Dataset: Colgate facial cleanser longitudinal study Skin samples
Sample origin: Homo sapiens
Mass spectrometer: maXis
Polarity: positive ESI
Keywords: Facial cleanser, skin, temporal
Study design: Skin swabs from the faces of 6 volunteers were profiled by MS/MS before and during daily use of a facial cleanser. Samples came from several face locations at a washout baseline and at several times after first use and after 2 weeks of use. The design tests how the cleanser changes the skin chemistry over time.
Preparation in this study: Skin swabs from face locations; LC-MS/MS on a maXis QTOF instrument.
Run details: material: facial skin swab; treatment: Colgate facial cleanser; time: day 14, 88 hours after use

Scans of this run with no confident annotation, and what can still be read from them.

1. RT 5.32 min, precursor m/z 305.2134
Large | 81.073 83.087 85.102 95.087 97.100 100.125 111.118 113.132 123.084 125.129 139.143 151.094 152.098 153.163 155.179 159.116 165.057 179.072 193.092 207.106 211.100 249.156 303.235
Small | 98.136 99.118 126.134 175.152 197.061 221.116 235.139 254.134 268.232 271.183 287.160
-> Tentative composition C16H33O3S+. Confidence 0.58.
Peak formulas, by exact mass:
  m/z 85.102 C6H13+
  m/z 97.100 C7H13+
  m/z 111.118 C8H15+
  m/z 113.132 C8H17+
  m/z 153.163 C11H21+
  m/z 155.179 C11H23+
  m/z 159.116 C12H15+
  m/z 165.057 C6H13O3S+
  m/z 175.152 C10H23S+
  m/z 207.106 C9H19O3S+ (C7H14 lost)

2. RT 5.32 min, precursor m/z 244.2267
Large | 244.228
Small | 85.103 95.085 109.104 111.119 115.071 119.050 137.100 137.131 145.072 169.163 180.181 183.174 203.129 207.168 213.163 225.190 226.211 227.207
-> Tentative composition C14H30NO2+.

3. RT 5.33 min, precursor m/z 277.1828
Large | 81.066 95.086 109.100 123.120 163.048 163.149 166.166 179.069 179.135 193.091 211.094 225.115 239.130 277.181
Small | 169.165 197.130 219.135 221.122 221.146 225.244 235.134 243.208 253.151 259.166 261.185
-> Tentative composition C14H29O3S+. A better scan would help confirm this.

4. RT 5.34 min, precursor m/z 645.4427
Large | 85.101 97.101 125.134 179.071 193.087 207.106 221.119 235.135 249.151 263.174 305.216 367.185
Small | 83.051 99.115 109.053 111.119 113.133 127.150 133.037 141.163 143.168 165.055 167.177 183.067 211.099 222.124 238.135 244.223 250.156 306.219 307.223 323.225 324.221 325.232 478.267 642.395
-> Composition C32H69O8S2+; not identified further. A better scan would help confirm this. Confidence 0.93.
Peak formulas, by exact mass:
  m/z 85.101 C6H13+
  m/z 97.101 C7H13+
  m/z 113.133 C8H17+
  m/z 141.163 C10H21+
  m/z 165.055 C9H9O3+
  m/z 179.071 C10H11O3+
  m/z 183.067 C6H15O4S+
  m/z 193.087 C11H13O3+
  m/z 211.099 C8H19O4S+
  m/z 221.119 C10H21O3S+
  m/z 235.135 C11H23O3S+
  m/z 249.151 C12H25O3S+
  m/z 305.216 C16H33O3S+
  m/z 323.225 C16H35O4S+

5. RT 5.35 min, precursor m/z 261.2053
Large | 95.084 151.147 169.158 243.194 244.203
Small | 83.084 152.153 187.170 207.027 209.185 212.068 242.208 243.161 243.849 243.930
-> Probably MG 11:0, C14H28O4, as [M+H]+. Confidence 0.76.
Peak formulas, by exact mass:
  m/z 95.084 C7H11+
  m/z 151.147 C11H19+
  m/z 169.158 C11H21O+ (C3H8O3 lost)
  m/z 187.170 C11H23O2+ (C3H6O2 lost)
  m/z 243.194 C14H27O3+ (H2O lost)

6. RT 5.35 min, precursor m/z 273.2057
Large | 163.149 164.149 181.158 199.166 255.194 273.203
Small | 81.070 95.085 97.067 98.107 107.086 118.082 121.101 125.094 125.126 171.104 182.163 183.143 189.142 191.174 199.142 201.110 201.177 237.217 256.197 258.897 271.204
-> Composition C15H29O4+; not identified further. A better scan would help confirm this. Confidence 0.92.
Peak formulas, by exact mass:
  m/z 95.085 C7H11+
  m/z 107.086 C8H11+
  m/z 163.149 C12H19+
  m/z 181.158 C12H21O+ (C3H8O3 lost)
  m/z 255.194 C15H27O3+ (H2O lost)
  m/z 273.203 C15H29O4+ (precursor)

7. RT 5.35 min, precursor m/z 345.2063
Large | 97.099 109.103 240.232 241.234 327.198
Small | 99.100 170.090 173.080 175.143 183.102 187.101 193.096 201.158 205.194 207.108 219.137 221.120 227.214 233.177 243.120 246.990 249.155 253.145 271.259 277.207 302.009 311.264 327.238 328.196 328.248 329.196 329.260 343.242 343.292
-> Tentative composition C21H29O4+. Much of the strong signal is not assigned to this ion.

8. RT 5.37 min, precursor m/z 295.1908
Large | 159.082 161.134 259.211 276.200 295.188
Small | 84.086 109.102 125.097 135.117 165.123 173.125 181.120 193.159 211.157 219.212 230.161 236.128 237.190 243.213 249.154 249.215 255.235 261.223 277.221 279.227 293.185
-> Tentative composition C17H27O4+. The call may need more than this one scan.

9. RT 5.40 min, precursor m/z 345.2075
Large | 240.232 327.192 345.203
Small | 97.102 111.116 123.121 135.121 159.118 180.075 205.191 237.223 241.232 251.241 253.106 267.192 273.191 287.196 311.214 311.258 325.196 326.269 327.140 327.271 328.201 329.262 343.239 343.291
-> Composition C21H29O4+; not identified further. A better scan would help confirm this. Much of the strong signal is not assigned to this ion.

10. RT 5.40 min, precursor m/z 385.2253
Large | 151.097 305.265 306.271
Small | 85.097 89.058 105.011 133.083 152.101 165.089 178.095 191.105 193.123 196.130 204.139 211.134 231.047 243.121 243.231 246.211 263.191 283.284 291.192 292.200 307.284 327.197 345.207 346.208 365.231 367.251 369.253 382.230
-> Tentative composition C17H37O7S+. A better scan would help confirm this. Much of the strong signal is not assigned to this ion.

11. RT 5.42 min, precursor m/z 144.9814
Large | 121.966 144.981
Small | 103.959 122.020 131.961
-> Likely inorganic or metal-containing ion. Confidence 0.80.

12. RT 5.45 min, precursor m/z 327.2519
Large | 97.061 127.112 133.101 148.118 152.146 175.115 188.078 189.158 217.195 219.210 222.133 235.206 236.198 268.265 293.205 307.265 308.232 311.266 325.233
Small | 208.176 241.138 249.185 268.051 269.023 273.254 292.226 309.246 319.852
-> Fragments with one fitting formula: 127.112 C8H15O+.

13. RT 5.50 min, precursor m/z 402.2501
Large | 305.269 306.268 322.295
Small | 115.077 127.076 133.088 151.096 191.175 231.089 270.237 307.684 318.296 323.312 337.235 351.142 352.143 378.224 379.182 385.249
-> C17H40NO7S+; most likely C17H36O7S as [M+NH4]+. No structure assigned. Another ion of the same compound would help confirm this. Confidence 0.87.
Peak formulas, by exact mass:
  m/z 127.076 C7H11O2+
  m/z 151.096 C6H15O4+
  m/z 305.269 C17H37O4+ (H3NO3S lost)

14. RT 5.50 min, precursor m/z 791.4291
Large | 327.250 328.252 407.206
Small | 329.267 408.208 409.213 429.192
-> Tentative composition C34H72NaO14S2+. Confidence 0.66.
Peak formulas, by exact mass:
  m/z 327.250 C17H36NaO4+

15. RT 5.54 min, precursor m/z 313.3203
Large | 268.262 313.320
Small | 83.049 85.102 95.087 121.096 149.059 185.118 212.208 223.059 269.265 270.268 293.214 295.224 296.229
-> C19H41N2O+; most likely C19H40N2O as [M+H]+. No structure assigned. A better scan would help confirm this. Confidence 0.82.
Possible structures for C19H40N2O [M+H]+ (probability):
  N-[3-(dimethylamino)propyl]tetradecanamide, CCCCCCCCCCCCCC(=O)NCCCN(C)C: 0.11
  not listed: 0.89
Peak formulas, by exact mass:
  m/z 268.262 C17H34NO+ (C2H7N lost)
  m/z 313.320 C19H41N2O+ (precursor)

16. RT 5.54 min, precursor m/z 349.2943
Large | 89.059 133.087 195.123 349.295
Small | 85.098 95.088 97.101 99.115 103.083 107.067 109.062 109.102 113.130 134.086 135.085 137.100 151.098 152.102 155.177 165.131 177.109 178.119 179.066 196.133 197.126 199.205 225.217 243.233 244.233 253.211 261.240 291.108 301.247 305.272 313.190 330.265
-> C19H41O5+; most likely C19H40O5 as [M+H]+. No structure assigned. A better scan would help confirm this. Confidence 0.88.
Possible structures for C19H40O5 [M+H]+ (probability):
  2-[2-[2-(2-undecoxyethoxy)ethoxy]ethoxy]ethanol, CCCCCCCCCCCOCCOCCOCCOCCO: 0.31
  2-[2-[2-[2-(2-methyldecoxy)ethoxy]ethoxy]ethoxy]ethanol, CCCCCCCCC(C)COCCOCCOCCOCCO: 0.03
  not listed: 0.66
Peak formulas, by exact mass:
  m/z 97.101 C7H13+
  m/z 109.102 C8H13+
  m/z 195.123 C8H19O5+
  m/z 199.205 C13H27O+
  m/z 243.233 C15H31O2+
  m/z 349.295 C19H41O5+ (precursor)
